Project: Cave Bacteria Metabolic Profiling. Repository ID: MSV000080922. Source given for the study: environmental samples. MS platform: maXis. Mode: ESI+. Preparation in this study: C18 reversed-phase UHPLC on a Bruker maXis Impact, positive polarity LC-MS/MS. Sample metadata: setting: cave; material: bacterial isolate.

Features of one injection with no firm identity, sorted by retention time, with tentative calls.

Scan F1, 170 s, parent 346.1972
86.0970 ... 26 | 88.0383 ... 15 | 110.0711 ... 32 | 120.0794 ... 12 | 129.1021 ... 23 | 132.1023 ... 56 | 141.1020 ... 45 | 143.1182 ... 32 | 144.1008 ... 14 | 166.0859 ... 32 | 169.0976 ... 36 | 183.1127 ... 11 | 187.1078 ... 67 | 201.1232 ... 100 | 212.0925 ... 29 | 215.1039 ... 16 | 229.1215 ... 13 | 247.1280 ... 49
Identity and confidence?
Ion C15H28N3O6+, likely [M+H]+ of C15H27N3O6; structure open.
Fragment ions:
- 86.0970 C5H12N+
- 88.0383 C3H6NO2+
- 110.0711 C5H8N3+
- 120.0794 C8H10N+
- 129.1021 C6H13N2O+
- 132.1023 C6H14NO2+
- 141.1020 C7H13N2O+
- 143.1182 C7H15N2O+
- 144.1008 C7H14NO2+
- 166.0859 C9H12NO2+
- 169.0976 C8H13N2O2+
- 183.1127 C9H15N2O2+
- 187.1078 C8H15N2O3+
- 201.1232 C9H17N2O3+
- 212.0925 C10H14NO4+
- 215.1039 C9H15N2O4+
- 247.1280 C10H19N2O5+
Structure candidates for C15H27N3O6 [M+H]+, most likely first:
- 0.11 Val-Asp-Leu, CC(C)CC(NC(=O)C(CC(=O)O)NC(=O)C(N)C(C)C)C(=O)O
- 0.89 not listed

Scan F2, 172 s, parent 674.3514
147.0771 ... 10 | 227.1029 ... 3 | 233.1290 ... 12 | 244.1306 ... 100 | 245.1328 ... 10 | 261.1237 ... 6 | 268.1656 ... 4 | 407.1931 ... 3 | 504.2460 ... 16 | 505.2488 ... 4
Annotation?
Tentatively CC(N)C(=O)NC(C(=O)N1CCCC1C(=O)NC(Cc1ccc(O)cc1)C(=O)N1CCCC1C(=O)NC(CCC(N)=O)C(=O)O)C(C)C or a related isomer (C32H47N7O9, [M+H]+).
Fragment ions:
- 147.0771 C5H11N2O3+
- 233.1290 C13H17N2O2+
- 261.1237 C14H17N2O3+
- 268.1656 C13H22N3O3+
Structure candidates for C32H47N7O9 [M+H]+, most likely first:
- 0.51 CC(N)C(=O)NC(C(=O)N1CCCC1C(=O)NC(Cc1ccc(O)cc1)C(=O)N1CCCC1C(=O)NC(CCC(N)=O)C(=O)O)C(C)C
- 0.49 not listed

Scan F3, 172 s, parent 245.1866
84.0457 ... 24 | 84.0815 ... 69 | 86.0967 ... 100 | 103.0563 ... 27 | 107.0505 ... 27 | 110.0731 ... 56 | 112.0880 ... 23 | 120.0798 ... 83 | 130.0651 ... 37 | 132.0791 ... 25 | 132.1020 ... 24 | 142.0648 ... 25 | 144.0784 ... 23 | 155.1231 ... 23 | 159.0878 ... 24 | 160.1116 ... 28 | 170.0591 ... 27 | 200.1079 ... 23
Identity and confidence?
Ion C12H25N2O3+, likely [M+H]+ of C12H24N2O3; structure open. Likely class: Carboxylic acids and derivatives. This scan alone may not settle the call.
Fragment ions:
- 84.0457 C4H6NO+
- 84.0815 C5H10N+
- 86.0967 C5H12N+
- 107.0505 C7H7O+
- 120.0798 C8H10N+
- 130.0651 C9H8N+
- 132.0791 C9H10N+
- 132.1020 C6H14NO2+
- 160.1116 C11H14N+
Structure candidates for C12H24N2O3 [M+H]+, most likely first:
- 0.15 Leucylleucine, CC(C)CC(N)C(=O)NC(CC(C)C)C(=O)O
- 0.03 H-Leu-Ile-OH, CCC(C)C(NC(=O)C(N)CC(C)C)C(=O)O
- 0.82 not listed

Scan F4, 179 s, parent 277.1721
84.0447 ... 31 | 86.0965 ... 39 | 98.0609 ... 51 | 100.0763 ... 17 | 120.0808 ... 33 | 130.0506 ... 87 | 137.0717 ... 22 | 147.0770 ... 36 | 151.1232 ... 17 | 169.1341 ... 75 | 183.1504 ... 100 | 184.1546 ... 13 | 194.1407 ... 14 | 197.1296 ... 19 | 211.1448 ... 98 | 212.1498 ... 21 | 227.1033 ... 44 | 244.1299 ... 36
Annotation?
Fragments with one fitting formula: 86.0965 C5H12N+. Often a marker: 86.0965 (leucine or isoleucine immonium); isomers are possible. Formula: undetermined. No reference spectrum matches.

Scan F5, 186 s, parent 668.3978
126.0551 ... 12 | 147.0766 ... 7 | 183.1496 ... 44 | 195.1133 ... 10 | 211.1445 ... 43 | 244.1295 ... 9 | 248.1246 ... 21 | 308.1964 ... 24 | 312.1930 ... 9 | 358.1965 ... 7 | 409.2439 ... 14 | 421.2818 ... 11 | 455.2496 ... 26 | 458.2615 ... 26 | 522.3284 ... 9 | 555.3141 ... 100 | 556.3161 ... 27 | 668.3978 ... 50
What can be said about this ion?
Tentatively CCC(C)C(N)C(=O)N1CCCC1C(=O)N1CCCC1C(=O)NC(CC(C)C)C(=O)NC(C(=O)NC(CCC(N)=O)C(=O)O)C(C)O or a related isomer (C31H53N7O9, [M+H]+). Likely class: Polypeptides.
Fragment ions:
- 126.0551 C6H8NO2+
- 147.0766 C5H11N2O3+
- 183.1496 C10H19N2O+
- 195.1133 C10H15N2O2+
- 211.1445 C11H19N2O2+
- 668.3978 precursor
Structure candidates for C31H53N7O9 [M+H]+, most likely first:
- 0.37 CCC(C)C(N)C(=O)N1CCCC1C(=O)N1CCCC1C(=O)NC(CC(C)C)C(=O)NC(C(=O)NC(CCC(N)=O)C(=O)O)C(C)O
- 0.03 CCC(C)C(N)C(=O)N1CCCC1C(=O)N1CCCC1C(=O)NC(C(=O)NC(C(=O)NC(CCC(N)=O)C(=O)O)C(C)O)C(C)CC (in silico)
- 0.60 not listed

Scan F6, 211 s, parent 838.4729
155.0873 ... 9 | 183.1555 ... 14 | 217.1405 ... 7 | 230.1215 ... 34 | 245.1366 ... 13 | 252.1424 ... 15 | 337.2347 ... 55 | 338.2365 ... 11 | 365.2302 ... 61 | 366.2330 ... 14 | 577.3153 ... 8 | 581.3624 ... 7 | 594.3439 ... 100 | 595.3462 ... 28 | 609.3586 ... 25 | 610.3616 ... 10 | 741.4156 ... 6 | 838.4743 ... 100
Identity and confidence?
Tentative composition C38H64N9O12+. This scan alone may not settle the call.
Fragment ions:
- 217.1405 C7H17N6O2+
- 741.4156 C33H57N8O11+
- 838.4743 precursor

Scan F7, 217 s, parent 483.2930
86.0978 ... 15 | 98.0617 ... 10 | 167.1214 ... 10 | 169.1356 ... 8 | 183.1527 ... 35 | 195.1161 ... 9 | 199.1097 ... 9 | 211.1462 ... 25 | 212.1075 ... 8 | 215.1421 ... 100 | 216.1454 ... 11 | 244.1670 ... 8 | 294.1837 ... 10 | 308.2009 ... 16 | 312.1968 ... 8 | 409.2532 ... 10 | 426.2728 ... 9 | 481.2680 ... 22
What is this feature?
Fragments with one fitting formula: 169.1356 C9H17N2O+, 98.0617 C5H8NO+, 86.0978 C5H12N+. Often a marker: 86.0978 (leucine or isoleucine immonium); isomers are possible. Formula: undetermined. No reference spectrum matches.

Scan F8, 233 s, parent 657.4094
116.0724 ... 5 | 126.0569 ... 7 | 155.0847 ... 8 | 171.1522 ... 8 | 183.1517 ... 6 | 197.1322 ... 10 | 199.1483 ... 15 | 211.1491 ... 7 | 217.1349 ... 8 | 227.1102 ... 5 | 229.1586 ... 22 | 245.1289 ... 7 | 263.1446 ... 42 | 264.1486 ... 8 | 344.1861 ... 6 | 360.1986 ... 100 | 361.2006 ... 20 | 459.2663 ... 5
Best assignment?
Fragments with one fitting formula: 126.0569 C6H8NO2+, 116.0724 C5H10NO2+. Formula: undetermined. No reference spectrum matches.

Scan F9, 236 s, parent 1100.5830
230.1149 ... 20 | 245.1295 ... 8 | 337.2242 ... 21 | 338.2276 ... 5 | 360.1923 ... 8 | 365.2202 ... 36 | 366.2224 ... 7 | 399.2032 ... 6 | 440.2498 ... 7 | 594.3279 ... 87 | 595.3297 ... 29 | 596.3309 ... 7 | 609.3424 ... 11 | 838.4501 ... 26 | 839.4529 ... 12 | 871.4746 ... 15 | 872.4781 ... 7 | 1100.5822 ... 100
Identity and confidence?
The ion is C55H78N11O13+. Likely class: Carboxylic acids and derivatives.

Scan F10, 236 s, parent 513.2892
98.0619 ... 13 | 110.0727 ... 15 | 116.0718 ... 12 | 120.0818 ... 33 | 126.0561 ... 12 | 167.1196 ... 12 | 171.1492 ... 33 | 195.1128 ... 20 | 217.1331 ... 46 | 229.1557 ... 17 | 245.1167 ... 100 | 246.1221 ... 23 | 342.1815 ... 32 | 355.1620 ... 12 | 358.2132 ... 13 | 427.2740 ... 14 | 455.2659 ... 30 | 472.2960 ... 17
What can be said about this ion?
Fragments with one fitting formula: 116.0718 C5H10NO2+, 98.0619 C5H8NO+. Formula: undetermined. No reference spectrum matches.

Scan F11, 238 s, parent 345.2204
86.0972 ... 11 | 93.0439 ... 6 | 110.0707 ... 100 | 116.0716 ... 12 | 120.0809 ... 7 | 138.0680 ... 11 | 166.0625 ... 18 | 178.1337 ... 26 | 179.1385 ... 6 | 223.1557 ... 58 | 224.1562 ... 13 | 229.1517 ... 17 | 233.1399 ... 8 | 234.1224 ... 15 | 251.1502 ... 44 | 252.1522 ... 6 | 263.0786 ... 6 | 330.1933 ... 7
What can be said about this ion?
Reads as magnesium adduct ion (MgC13H34N2O5Na+).

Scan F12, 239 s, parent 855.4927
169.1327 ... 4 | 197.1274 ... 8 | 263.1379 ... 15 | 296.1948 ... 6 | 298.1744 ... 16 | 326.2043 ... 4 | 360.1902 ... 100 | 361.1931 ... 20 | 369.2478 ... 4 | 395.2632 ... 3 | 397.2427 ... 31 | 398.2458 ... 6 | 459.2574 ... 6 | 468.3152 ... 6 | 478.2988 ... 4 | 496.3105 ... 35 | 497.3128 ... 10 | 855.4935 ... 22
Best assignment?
Tentatively CC(C)C(NC(=O)C(NC(=O)C1CCCN1C(=O)C(N)C(C)O)C(C)C)C(=O)NC(C(=O)N1CCCC1C(=O)N1CCCC1C(=O)NC(Cc1ccccc1)C(=O)O)C(C)C or a related isomer (C43H66N8O10, [M+H]+). Likely class: Polypeptides.
Fragment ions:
- 169.1327 C9H17N2O+
- 855.4935 precursor
Structure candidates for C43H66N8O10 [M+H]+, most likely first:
- 0.61 CC(C)C(NC(=O)C(NC(=O)C1CCCN1C(=O)C(N)C(C)O)C(C)C)C(=O)NC(C(=O)N1CCCC1C(=O)N1CCCC1C(=O)NC(Cc1ccccc1)C(=O)O)C(C)C
- 0.39 not listed

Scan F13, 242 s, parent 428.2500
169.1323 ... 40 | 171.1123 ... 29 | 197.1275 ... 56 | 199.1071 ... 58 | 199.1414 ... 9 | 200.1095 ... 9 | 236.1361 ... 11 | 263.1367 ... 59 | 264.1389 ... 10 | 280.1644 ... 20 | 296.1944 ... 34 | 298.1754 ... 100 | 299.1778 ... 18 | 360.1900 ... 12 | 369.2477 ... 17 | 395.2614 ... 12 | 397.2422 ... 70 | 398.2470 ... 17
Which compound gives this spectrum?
Tentative composition C19H34N5O6+. The call may need more than this one scan.
Fragment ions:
- 171.1123 C8H15N2O2+
- 197.1275 C10H17N2O2+
- 199.1071 C9H15N2O3+
- 236.1361 C7H18N5O4+
- 360.1900 C14H26N5O6+
- 369.2477 C18H33N4O4+

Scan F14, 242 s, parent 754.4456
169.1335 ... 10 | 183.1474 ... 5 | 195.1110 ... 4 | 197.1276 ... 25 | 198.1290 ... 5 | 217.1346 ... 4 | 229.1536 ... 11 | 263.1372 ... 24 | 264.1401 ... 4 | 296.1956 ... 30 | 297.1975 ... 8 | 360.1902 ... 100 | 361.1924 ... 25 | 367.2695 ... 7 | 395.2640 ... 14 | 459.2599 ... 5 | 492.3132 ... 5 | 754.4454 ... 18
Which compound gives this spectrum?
Ion C39H60N7O8+, likely [M+H]+ of C39H59N7O8; structure open. Likely class: Polypeptides.
Fragment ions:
- 169.1335 C9H17N2O+
- 197.1276 C10H17N2O2+
- 217.1346 C13H17N2O+
- 229.1536 C11H21N2O3+
- 754.4454 precursor
Structure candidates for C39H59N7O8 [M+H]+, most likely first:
- 0.12 CC(C)C(N)C(=O)N1CCCC1C(=O)NC(C(=O)NC(C(=O)N1CCCC1C(=O)N1CCCC1C(=O)NC(Cc1ccccc1)C(=O)O)C(C)C)C(C)C (in silico)
- 0.88 not listed

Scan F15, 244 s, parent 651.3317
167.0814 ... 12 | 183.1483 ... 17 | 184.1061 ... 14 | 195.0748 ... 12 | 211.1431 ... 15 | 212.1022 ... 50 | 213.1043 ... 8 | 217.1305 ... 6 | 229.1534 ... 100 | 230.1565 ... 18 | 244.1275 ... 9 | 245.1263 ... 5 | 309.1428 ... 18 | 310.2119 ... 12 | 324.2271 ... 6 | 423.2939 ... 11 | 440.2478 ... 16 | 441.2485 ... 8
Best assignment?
Ion C30H47N6O10+, likely [M+H]+ of C30H46N6O10; structure open. This scan alone may not settle the call.
Fragment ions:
- 167.0814 C8H11N2O2+
- 183.1483 C10H19N2O+
- 211.1431 C11H19N2O2+
- 212.1022 C9H14N3O3+
- 217.1305 C8H17N4O3+
- 229.1534 C11H21N2O3+
